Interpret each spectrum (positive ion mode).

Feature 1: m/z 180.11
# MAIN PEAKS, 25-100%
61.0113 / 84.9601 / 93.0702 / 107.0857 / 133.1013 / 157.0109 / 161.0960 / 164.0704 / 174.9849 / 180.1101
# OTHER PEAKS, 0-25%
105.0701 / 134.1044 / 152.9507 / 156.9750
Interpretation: Composition C11H15O2+; not identified further. The selected precursor is its M+1 isotope peak. Eluted at 126 s.

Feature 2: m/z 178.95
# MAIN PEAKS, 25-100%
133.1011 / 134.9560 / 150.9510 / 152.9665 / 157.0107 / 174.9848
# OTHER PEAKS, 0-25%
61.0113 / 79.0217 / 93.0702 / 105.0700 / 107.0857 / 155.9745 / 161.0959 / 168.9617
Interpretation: Reads as inorganic or metal-containing ion. Eluted at 127 s.

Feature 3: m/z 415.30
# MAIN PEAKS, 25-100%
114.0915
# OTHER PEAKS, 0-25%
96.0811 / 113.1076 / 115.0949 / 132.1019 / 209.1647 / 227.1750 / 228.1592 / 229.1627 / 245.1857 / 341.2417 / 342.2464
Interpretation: Ion formula probably C21H40N3O5+. The selected precursor is its M+1 isotope peak. Eluted at 128 s.

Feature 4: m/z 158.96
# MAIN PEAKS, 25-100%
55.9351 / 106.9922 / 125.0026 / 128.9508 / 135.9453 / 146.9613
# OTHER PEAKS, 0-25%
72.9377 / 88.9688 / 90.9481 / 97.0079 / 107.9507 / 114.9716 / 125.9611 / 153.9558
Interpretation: Reads as inorganic or metal-containing ion. Eluted at 128 s.

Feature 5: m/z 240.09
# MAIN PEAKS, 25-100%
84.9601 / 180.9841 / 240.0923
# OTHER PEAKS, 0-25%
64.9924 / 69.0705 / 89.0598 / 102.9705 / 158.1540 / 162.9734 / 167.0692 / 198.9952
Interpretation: Reads as inorganic or metal-containing ion. Eluted at 128 s.

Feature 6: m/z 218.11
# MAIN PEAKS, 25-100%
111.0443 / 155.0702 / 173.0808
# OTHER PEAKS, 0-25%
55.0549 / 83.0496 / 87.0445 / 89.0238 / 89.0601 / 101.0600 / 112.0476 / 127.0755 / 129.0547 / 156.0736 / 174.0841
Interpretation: [M+H]+ of C10H16O5; best candidate, uncertain: Lactone G (AA-DEG), O=C1CCCCC(=O)OCCOCCO1. The selected precursor is its M+1 isotope peak. Eluted at 128 s.

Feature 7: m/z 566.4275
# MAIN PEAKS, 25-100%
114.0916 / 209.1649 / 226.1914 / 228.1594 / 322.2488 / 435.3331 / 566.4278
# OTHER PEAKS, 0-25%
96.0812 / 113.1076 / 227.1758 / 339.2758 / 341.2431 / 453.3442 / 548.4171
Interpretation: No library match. Formula: undetermined. Fragments with one fitting formula: 114.0916 C6H12NO+, 113.1076 C6H13N2+, 96.0812 C6H10N+. Eluted at 129 s.

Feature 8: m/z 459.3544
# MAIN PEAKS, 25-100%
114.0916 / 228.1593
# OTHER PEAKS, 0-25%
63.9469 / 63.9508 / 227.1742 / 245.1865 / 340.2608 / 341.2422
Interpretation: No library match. Formula: undetermined. Fragments with one fitting formula: 114.0916 C6H12NO+. Eluted at 129 s.

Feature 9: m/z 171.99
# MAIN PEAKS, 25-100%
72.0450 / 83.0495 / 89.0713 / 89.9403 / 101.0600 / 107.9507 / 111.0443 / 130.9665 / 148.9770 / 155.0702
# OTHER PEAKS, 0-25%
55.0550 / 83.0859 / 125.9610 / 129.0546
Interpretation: Reads as inorganic or metal-containing ion. This scan alone may not settle the call. Eluted at 130 s.

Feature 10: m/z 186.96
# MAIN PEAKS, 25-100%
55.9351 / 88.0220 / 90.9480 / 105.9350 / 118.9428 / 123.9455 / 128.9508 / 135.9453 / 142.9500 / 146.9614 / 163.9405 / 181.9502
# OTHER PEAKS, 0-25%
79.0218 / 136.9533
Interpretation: Reads as inorganic or metal-containing ion. Eluted at 130 s.

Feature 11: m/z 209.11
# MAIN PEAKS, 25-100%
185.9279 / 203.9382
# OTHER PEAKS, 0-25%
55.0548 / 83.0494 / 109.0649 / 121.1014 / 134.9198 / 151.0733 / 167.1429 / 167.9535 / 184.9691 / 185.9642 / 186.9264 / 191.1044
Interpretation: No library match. Formula: undetermined. Fragments with one fitting formula: 55.0548 C4H7+. Eluted at 130 s.

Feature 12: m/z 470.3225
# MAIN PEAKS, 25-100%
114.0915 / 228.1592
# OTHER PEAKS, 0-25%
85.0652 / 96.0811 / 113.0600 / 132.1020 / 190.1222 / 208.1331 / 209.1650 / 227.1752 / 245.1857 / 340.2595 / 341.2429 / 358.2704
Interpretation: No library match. Formula: undetermined. Fragments with one fitting formula: 114.0915 C6H12NO+, 113.0600 C6H9O2+, 96.0811 C6H10N+, 85.0652 C5H9O+. Eluted at 131 s.

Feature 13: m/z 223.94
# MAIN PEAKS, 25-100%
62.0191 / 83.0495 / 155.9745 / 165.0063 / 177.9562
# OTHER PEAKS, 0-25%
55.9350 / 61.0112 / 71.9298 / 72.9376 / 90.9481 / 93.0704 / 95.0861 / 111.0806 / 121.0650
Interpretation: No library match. Formula: undetermined. Eluted at 132 s.

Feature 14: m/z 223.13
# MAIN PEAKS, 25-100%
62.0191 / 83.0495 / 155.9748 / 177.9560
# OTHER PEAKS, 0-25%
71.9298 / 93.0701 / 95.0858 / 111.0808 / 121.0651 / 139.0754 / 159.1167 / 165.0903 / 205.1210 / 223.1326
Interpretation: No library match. Formula: undetermined. Fragments with one fitting formula: 111.0808 C7H11O+, 95.0858 C7H11+, 83.0495 C5H7O+. Eluted at 133 s.

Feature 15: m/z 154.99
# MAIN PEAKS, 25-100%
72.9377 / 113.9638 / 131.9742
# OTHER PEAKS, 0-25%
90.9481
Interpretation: Reads as inorganic or metal-containing ion. Eluted at 133 s.

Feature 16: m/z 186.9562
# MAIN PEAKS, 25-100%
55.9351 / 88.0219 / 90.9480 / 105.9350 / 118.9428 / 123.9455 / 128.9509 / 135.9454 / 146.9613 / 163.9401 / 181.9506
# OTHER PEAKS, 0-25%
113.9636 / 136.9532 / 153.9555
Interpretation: Reads as inorganic or metal-containing ion. Eluted at 134 s.

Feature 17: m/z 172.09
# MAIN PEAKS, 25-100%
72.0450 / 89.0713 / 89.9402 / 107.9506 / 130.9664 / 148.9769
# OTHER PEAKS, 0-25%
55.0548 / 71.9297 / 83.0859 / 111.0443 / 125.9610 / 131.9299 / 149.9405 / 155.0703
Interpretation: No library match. Formula: undetermined. Fragments with one fitting formula: 83.0859 C6H11+, 55.0548 C4H7+. Eluted at 134 s.

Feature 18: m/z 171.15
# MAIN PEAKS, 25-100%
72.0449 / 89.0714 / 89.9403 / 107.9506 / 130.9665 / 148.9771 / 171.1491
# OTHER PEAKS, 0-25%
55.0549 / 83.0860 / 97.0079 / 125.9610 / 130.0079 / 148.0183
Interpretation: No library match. Formula: undetermined. Fragments with one fitting formula: 89.0714 C3H9N2O+, 83.0860 C6H11+, 72.0449 C3H6NO+, 55.0549 C4H7+. Eluted at 135 s.

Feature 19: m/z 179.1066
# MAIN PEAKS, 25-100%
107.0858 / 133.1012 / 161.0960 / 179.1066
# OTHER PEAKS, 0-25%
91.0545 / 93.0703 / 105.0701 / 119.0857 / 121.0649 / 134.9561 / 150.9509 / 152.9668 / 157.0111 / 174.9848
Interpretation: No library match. Formula: undetermined. Fragments with one fitting formula: 121.0649 C8H9O+, 119.0857 C9H11+, 107.0858 C8H11+, 105.0701 C8H9+, 93.0703 C7H9+, 91.0545 C7H7+. Eluted at 135 s.

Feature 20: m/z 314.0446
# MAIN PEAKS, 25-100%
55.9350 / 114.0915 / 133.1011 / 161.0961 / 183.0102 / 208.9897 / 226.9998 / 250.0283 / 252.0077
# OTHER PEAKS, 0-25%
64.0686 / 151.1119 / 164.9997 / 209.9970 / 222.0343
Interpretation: Reads as iron adduct ion (FeC12H18O6+). Eluted at 136 s.

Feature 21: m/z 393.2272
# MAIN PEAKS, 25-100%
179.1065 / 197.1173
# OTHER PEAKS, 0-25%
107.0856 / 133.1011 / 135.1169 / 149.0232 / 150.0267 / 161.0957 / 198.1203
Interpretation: Possibly a dimer of the ion at 197.1173. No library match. Formula: undetermined. Fragments with one fitting formula: 107.0856 C8H11+. Eluted at 136 s.

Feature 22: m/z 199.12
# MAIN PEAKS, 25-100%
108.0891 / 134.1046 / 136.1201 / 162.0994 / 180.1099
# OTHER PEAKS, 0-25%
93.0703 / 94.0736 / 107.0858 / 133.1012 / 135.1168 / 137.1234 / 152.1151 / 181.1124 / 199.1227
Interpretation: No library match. Formula: undetermined. Fragments with one fitting formula: 107.0858 C8H11+, 93.0703 C7H9+. Eluted at 136 s.

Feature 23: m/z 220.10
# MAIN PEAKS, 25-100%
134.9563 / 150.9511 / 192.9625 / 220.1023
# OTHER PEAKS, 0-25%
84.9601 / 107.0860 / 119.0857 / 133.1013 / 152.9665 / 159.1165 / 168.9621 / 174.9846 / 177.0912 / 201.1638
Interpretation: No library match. Formula: undetermined. Eluted at 137 s.

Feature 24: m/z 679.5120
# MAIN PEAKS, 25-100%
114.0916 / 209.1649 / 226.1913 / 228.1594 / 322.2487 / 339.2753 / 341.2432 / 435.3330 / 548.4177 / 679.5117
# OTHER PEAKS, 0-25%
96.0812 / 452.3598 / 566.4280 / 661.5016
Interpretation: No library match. Formula: undetermined. Fragments with one fitting formula: 114.0916 C6H12NO+, 96.0812 C6H10N+. Eluted at 138 s.

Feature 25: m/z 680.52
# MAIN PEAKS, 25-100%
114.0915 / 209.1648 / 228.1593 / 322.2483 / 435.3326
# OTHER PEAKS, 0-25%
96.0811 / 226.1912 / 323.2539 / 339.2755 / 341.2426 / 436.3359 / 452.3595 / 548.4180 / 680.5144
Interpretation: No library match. Formula: undetermined. Fragments with one fitting formula: 114.0915 C6H12NO+, 96.0811 C6H10N+. Eluted at 138 s.

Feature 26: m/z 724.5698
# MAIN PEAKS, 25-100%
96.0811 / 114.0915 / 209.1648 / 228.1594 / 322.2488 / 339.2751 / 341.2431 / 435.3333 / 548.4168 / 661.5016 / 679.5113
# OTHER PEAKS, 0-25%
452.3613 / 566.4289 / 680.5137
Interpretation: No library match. Formula: undetermined. Fragments with one fitting formula: 114.0915 C6H12NO+, 96.0811 C6H10N+. Eluted at 138 s.

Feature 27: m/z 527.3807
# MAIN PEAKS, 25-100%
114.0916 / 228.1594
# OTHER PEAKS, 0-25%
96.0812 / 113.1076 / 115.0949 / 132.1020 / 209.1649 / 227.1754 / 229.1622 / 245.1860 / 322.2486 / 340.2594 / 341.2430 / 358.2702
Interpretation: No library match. Formula: undetermined. Fragments with one fitting formula: 114.0916 C6H12NO+. Eluted at 138 s.

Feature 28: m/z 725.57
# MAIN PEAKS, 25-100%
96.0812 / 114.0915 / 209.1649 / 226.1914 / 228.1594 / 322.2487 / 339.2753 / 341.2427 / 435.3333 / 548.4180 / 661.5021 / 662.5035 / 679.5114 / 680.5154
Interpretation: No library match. Formula: undetermined. Fragments with one fitting formula: 114.0915 C6H12NO+, 96.0812 C6H10N+. Eluted at 139 s.

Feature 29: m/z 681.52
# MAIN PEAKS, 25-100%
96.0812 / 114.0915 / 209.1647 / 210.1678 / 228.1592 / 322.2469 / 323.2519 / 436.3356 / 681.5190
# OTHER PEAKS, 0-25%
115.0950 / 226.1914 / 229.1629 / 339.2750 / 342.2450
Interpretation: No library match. Formula: undetermined. Fragments with one fitting formula: 114.0915 C6H12NO+, 96.0812 C6H10N+. Eluted at 140 s.

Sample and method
Source: Euphorbiaceae
Mass spectrometer: Q-Exactive Plus
Preparation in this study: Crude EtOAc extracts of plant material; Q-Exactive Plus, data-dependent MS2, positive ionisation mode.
Setting: New Caledonia
Material: plant crude extract
Method: Q-Exactive Plus, ddMS2, positive mode
Extract: ethyl acetate
Title: New Caledonian Euphorbiaceae part1
Keywords: euphorbiaceae, new-caledonia
Repository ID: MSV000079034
